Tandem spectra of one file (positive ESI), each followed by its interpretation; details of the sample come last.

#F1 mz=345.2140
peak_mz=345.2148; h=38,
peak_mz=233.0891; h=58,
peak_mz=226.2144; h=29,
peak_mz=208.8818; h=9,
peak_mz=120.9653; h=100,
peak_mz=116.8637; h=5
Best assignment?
The ion is C16H35NaO4P+. Elutes at 4.9 min.

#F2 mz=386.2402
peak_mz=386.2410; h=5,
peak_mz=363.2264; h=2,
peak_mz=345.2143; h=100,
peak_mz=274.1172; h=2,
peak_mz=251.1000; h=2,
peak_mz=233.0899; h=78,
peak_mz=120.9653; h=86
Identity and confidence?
Best ion formula, uncertain: C18H38NNaO4P+. This ion alone may not settle the call. Confidence 0.80. Elutes at 5.1 min.
Fragment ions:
- 386.2410: precursor
- 345.2143: C16H35NaO4P+ (C2H3N lost)
- 233.0899: C8H19NaO4P+ (C10H19N lost)

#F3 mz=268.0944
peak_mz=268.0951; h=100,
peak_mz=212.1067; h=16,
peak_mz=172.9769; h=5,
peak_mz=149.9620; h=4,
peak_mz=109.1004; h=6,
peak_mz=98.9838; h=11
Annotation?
Best ion formula, uncertain: C16H14NO3+. This scan alone may not settle the call. Elutes at 5.6 min.

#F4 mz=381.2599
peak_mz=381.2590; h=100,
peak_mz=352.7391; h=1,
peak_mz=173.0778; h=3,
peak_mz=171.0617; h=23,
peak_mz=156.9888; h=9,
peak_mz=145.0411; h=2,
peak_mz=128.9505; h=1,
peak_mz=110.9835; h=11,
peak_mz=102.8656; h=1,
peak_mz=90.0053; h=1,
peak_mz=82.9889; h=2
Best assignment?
C20H38NaO5+; most likely C20H38O5 as [M+Na]+. No structure assigned. This ion alone may not settle the call. Confidence 0.78. Elutes at 5.6 min.
Fragment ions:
- 381.2590: precursor
- 173.0778: C6H14NaO4+
- 171.0617: C6H12NaO4+

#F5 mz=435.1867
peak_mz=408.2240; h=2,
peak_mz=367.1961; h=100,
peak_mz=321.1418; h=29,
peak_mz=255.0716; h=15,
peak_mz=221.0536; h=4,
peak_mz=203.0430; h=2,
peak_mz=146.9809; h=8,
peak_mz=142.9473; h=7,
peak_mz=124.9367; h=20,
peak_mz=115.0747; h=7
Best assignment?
Best ion formula, uncertain: C23H28N2NaO5+. Confidence 0.58. Elutes at 5.8 min.
Fragment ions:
- 321.1418: C16H21N2O5+ (C7H7Na lost)
- 255.0716: C12H12N2NaO3+ (C11H16O2 lost)
- 115.0747: C6H11O2+

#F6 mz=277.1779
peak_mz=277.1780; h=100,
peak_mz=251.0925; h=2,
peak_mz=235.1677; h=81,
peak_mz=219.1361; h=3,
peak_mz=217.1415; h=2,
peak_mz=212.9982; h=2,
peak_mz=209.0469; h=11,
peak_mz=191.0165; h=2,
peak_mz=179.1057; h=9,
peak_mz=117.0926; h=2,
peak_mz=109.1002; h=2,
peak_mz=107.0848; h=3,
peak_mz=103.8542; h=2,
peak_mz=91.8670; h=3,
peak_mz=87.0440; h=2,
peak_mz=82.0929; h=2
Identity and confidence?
C17H25O3+; most likely C17H24O3 as [M+H]+. No structure assigned. Confidence 0.72. Elutes at 5.9 min.
Chance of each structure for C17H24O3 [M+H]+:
- (3,6-ditert-butyl-2-formylphenyl) acetate, CC(=O)Oc1c(C(C)(C)C)ccc(C(C)(C)C)c1C=O: 0.09
- (2,6-ditert-butyl-4-formylphenyl) acetate, CC(=O)Oc1c(C(C)(C)C)cc(C=O)cc1C(C)(C)C: 0.04
- CC(=O)OC=C1C=C(C(C)(C)C)C(=O)C(C(C)(C)C)=C1: 0.03
- not listed: 0.84
Fragment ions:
- 277.1780: precursor
- 235.1677: C15H23O2+ (C2H2O lost)
- 179.1057: C11H15O2+ (C6H10O lost)

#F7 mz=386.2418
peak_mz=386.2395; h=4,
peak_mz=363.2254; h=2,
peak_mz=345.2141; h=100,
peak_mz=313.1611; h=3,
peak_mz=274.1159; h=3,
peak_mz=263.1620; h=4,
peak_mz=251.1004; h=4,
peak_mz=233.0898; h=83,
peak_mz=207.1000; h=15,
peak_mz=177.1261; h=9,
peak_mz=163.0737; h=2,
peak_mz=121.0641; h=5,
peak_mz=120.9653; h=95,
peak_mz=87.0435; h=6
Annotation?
Best ion formula, uncertain: C18H38NNaO4P+. This ion alone may not settle the call. Confidence 0.77. Elutes at 6.1 min.
Fragment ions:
- 386.2395: precursor
- 345.2141: C16H35NaO4P+ (C2H3N lost)
- 233.0898: C8H19NaO4P+ (C10H19N lost)
- 177.1261: C12H17O+
- 121.0641: C8H9O+

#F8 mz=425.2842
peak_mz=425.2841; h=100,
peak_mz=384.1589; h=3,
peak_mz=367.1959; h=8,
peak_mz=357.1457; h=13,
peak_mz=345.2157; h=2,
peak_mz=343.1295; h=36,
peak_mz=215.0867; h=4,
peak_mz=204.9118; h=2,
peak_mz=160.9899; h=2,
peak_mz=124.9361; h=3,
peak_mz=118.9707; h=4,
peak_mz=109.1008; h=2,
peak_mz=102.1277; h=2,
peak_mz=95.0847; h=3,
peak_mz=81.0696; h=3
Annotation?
Unassigned. Elutes at 6.3 min.

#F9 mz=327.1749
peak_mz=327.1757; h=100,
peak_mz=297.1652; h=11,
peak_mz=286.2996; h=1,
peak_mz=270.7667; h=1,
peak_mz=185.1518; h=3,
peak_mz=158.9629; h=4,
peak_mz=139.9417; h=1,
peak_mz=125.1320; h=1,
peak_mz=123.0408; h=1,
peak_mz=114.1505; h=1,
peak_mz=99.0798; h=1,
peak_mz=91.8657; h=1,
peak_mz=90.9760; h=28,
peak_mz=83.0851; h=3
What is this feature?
Losses from the precursor: CH2O to 297.1652. Elutes at 6.6 min.

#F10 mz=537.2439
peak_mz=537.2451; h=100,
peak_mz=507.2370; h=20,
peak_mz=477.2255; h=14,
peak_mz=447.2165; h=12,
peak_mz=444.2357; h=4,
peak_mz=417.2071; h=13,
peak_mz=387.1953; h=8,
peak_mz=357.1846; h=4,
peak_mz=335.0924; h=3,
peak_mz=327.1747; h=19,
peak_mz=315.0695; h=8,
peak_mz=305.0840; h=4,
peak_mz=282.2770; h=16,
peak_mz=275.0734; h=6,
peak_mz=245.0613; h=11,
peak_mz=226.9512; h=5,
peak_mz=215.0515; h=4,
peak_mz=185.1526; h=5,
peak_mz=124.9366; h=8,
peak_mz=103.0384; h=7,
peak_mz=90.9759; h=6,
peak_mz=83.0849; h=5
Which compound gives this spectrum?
Unassigned. Elutes at 6.7 min.

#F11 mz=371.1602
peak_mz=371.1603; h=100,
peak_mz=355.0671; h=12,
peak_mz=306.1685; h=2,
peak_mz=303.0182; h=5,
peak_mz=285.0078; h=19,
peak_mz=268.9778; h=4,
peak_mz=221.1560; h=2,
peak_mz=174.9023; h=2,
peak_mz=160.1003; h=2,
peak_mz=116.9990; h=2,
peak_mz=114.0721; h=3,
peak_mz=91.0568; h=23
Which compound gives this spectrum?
Likely siloxane background ion. Confidence 0.95. Elutes at 7.6 min.

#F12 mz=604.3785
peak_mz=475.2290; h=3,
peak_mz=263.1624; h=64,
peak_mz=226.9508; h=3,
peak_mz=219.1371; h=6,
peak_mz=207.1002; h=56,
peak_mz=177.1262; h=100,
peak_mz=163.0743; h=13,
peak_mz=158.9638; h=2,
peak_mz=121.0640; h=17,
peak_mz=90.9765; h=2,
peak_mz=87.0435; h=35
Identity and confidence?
Likely Cc1cc(CCC(=O)OCCOCCOCCOC(=O)CCc2cc(C)c(O)c(C(C)(C)C)c2)cc(C(C)(C)C)c1O (C34H50O8, [M+NH4]+). Confidence 0.85. Elutes at 7.7 min.
Chance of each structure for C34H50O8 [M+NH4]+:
- Cc1cc(CCC(=O)OCCOCCOCCOC(=O)CCc2cc(C)c(O)c(C(C)(C)C)c2)cc(C(C)(C)C)c1O: 0.85
- not listed: 0.15
Fragment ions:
- 263.1624: C16H23O3+ (*CCOC(=O)CCc1cc(C)c(O)c(C(C)(C)C)c1)
- 219.1371: C14H19O2+ (*C(=O)CCc1cc(C)c(O)c(C(C)(C)C)c1)
- 207.1002: C12H15O3+
- 177.1262: C12H17O+ (*Cc1cc(C)c(O)c(C(C)(C)C)c1)
- 163.0743: C10H11O2+
- 121.0640: C8H9O+
- 87.0435: C4H7O2+

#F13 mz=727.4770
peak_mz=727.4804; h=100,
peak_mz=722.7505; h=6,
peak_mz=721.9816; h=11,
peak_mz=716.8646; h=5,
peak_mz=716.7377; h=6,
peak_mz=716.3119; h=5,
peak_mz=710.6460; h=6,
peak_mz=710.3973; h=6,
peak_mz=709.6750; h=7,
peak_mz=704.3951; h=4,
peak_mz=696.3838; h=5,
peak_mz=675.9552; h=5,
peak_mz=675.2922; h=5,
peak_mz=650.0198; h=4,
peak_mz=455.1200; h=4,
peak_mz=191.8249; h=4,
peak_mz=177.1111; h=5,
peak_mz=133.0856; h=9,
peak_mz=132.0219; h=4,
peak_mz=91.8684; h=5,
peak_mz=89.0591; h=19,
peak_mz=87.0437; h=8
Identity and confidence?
Unassigned. Elutes at 8.1 min.

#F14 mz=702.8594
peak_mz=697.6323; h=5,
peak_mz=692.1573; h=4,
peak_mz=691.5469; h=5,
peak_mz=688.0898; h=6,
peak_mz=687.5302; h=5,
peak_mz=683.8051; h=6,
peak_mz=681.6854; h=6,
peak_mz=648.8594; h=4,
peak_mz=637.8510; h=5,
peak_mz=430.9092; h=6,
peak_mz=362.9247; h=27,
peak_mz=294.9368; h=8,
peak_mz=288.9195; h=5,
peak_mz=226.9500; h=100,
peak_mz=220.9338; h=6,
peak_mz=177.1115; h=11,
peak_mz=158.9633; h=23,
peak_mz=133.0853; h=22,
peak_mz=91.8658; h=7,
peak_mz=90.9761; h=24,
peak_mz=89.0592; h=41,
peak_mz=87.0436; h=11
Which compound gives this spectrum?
Not annotated. Elutes at 8.1 min.

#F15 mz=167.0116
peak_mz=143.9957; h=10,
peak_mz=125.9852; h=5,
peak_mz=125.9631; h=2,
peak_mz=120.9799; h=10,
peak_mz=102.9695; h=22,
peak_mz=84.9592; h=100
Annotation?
Likely inorganic or metal-containing ion. Confidence 0.80. Elutes at 8.2 min.

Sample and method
MS platform: Q Exactive
Sample metadata: run type: blank
Title: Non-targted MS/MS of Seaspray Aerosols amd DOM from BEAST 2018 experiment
